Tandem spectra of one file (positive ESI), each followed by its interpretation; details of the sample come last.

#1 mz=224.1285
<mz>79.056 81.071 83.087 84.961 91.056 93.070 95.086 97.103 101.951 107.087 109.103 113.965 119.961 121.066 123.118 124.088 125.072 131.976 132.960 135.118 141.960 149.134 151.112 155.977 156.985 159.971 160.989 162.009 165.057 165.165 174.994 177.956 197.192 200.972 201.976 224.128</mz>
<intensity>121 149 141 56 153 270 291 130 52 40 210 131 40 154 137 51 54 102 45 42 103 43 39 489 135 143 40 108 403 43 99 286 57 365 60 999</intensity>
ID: Ion formula probably C12H18NO3+. RT 5.9 min.

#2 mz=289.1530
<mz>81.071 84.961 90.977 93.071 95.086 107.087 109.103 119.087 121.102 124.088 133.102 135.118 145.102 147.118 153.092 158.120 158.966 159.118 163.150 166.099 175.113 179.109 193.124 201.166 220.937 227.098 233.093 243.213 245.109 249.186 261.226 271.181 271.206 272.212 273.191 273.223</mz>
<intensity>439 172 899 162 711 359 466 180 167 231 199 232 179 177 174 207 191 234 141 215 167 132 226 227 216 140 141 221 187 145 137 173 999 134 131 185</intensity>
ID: Low-mass fragments fit 153.092 C9H13O2+, 145.102 C11H13+, 133.102 C10H13+, 121.102 C9H13+, 119.087 C9H11+, 107.087 C8H11+, 95.086 C7H11+. RT 6.1 min.

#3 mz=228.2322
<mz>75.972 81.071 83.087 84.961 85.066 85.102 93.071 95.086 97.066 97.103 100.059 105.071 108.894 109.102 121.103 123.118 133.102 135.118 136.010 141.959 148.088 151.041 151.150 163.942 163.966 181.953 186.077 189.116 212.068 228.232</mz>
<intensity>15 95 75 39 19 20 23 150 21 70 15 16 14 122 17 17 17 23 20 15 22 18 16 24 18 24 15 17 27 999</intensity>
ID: The ion is C14H30NO+. A better scan would help confirm this. RT 6.0 min.

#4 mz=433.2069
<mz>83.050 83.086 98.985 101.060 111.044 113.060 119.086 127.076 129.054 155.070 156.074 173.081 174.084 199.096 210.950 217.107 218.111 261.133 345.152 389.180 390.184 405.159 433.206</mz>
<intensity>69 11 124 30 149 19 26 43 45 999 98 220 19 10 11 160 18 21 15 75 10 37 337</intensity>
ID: [M+H]+ of C20H32O10; best candidate, uncertain: 1,4,7,14,17,20-hexaoxacyclohexacosane-8,13,21,26-tetrone, O=C1CCCCC(=O)OCCOCCOC(=O)CCCCC(=O)OCCOCCO1. Likely class: Carboxylic acids and derivatives. (p = 0.67). RT 5.9 min.
Ranked candidates for C20H32O10 [M+H]+: 1,4,7,14,17,20-hexaoxacyclohexacosane-8,13,21,26-tetrone, O=C1CCCCC(=O)OCCOCCOC(=O)CCCCC(=O)OCCOCCO1 (0.67) | none of these (0.33)
Annotated peaks: m/z 83.050 C5H7O+ | m/z 111.044 C6H7O2+ | m/z 127.076 C7H11O2+ | m/z 129.054 C6H9O3+ | m/z 155.070 C8H11O3+ | m/z 173.081 C8H13O4+ | m/z 217.107 C10H17O5+ | m/z 433.206 C20H33O10+ precursor

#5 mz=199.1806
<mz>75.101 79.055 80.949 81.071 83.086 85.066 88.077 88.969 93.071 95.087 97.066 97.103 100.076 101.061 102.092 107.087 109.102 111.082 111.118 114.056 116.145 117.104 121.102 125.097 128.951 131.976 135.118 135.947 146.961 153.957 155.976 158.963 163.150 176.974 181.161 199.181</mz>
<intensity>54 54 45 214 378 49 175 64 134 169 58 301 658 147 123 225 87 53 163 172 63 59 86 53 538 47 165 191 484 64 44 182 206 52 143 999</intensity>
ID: Ion formula probably C11H23N2O+. RT 6.0 min.

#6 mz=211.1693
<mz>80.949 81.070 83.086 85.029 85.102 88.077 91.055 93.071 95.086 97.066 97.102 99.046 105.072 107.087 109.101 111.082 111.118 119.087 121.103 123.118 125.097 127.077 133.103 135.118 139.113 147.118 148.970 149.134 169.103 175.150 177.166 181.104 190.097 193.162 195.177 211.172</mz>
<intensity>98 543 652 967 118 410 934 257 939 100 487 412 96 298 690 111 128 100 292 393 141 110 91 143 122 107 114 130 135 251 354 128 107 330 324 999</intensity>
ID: Low-mass fragments fit 125.097 C8H13O+, 111.118 C8H15+, 109.101 C8H13+, 107.087 C8H11+, 97.102 C7H13+, 95.086 C7H11+, 85.102 C6H13+, 85.029 C4H5O2+, 83.086 C6H11+, 81.070 C6H9+. RT 5.9 min.

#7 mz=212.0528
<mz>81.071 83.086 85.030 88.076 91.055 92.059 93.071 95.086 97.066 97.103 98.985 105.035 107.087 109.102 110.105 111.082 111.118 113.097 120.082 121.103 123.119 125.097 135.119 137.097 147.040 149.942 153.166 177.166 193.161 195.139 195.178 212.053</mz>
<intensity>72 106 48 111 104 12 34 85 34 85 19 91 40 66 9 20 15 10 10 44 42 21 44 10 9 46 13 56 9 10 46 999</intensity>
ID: Low-mass fragments fit 88.076 C4H10NO+. RT 6.0 min.

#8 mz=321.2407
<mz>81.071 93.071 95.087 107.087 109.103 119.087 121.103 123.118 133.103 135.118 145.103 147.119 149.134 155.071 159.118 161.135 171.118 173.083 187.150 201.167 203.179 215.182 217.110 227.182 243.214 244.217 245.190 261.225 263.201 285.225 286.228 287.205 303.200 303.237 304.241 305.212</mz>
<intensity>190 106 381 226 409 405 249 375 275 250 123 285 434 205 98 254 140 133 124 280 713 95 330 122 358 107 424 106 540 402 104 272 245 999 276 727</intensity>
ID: Low-mass fragments fit 107.087 C8H11+, 93.071 C7H9+, 81.071 C6H9+. RT 6.0 min.

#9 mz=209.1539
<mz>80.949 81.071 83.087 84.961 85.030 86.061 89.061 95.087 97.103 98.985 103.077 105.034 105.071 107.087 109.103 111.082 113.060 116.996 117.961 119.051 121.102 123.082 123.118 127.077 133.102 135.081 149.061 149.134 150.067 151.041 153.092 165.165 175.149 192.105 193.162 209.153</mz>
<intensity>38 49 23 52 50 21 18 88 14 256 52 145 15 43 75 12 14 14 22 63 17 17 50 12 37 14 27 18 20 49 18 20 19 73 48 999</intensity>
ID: Ion formula probably C13H21O2+. The call may need more than this one scan. RT 6.1 min.

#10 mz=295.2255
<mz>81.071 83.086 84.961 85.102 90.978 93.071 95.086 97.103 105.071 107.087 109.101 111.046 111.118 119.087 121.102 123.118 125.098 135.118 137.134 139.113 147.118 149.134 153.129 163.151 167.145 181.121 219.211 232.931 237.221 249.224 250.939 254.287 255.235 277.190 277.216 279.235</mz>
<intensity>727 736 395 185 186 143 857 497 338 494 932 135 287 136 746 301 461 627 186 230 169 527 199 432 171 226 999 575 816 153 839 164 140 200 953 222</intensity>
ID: Mass differences fit H2O to 277.216. Formula candidates: C18H31O3+, score 0.84. If C18H31O3+: fragment formulas: 277.216 C18H29O2+, 237.221 C16H29O+, 219.211 C16H27+, 147.118 C11H15+, 137.134 C10H17+, 125.098 C8H13O+, 123.118 C9H15+, 121.102 C9H13+, 119.087 C9H11+, 111.118 C8H15+, 109.101 C8H13+, 105.071 C8H9+, 95.086 C7H11+, 93.071 C7H9+, 85.102 C6H13+, 83.086 C6H11+, 81.071 C6H9+. RT 6.1 min.

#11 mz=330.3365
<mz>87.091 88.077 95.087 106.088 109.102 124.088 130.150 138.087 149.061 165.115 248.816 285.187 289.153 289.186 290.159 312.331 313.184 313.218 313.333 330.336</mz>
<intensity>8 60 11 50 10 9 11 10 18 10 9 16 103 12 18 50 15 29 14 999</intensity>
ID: The ion is C20H44NO2+. RT 6.1 min.

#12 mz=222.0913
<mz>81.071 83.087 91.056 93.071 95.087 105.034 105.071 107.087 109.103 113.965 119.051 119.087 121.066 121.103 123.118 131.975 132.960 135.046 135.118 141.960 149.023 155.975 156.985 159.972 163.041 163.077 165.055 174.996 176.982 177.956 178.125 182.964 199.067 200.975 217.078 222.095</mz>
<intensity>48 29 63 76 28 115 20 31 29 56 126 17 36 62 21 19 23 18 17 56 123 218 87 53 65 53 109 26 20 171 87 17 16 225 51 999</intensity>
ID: Reads as iron adduct ion (FeC8H22O3+). (p = 0.62). RT 6.0 min.

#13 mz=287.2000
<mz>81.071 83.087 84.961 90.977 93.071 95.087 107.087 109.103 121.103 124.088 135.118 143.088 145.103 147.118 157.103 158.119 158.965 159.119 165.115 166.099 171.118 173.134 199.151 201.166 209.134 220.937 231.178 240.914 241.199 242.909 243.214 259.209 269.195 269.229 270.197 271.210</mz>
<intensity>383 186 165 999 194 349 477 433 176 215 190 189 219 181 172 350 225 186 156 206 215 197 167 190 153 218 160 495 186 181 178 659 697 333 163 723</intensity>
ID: Low-mass fragments fit 147.118 C11H15+, 135.118 C10H15+, 95.087 C7H11+, 93.071 C7H9+, 83.087 C6H11+. RT 6.0 min.

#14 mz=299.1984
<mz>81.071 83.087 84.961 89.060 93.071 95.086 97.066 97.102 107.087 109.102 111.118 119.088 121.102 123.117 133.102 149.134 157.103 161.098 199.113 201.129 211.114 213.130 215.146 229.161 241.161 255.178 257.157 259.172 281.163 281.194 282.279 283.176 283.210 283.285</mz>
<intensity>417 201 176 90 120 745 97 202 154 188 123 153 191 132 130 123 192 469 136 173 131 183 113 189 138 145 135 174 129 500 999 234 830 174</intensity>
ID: Low-mass fragments fit 133.102 C10H13+, 123.117 C9H15+, 121.102 C9H13+, 107.087 C8H11+, 97.066 C6H9O+, 95.086 C7H11+, 93.071 C7H9+, 89.060 C4H9O2+. RT 6.0 min.

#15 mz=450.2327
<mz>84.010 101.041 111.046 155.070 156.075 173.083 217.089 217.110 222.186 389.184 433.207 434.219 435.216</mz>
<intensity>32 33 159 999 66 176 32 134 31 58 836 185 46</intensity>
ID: [M+NH4]+ of C20H32O10, probably 1,4,7,14,17,20-hexaoxacyclohexacosane-8,13,21,26-tetrone, O=C1CCCCC(=O)OCCOCCOC(=O)CCCCC(=O)OCCOCCO1. Likely class: Carboxylic acids and derivatives. (p = 0.72). RT 6.2 min.
Ranked candidates for C20H32O10 [M+NH4]+: 1,4,7,14,17,20-hexaoxacyclohexacosane-8,13,21,26-tetrone, O=C1CCCCC(=O)OCCOCCOC(=O)CCCCC(=O)OCCOCCO1 (0.72) | none of these (0.28)
Annotated peaks: m/z 155.070 C8H11O3+ | m/z 217.110 C13H15NO2+• | m/z 389.184 C18H29O9+ | m/z 433.207 C20H33O10+

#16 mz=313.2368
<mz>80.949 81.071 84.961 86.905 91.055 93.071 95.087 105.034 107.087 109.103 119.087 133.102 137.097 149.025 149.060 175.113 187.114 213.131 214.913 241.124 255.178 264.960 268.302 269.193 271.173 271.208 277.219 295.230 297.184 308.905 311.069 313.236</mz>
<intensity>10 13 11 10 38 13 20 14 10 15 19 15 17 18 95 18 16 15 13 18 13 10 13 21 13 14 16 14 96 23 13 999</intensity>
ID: Ion formula probably C16H34NaO4+. This ion alone may not settle the call. RT 6.1 min.

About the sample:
Species: Homo sapiens
Instrument: Q Exactive
Preparation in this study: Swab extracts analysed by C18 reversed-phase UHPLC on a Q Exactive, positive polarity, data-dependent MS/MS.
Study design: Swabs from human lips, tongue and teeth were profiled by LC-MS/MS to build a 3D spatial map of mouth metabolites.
Material: mouth swab
Method: C18 RP-UHPLC, Q Exactive, positive mode
Dataset: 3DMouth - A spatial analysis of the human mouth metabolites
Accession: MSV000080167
